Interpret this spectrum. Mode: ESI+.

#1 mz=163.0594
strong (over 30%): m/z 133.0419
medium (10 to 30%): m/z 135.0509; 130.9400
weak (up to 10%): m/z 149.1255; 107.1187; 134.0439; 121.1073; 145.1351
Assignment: Best ion formula, uncertain: C6H11O5+. This scan alone may not settle the call. Much of the strong signal is not assigned to this ion. Retention 10.7 min.

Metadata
Species: Homo sapiens
Mass spectrometer: LTQ Orbitrap Velos (Thermo Scientific)
Material: maternal plasma
Project: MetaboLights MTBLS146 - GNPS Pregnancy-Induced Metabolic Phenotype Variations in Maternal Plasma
Tags: Homo sapiens
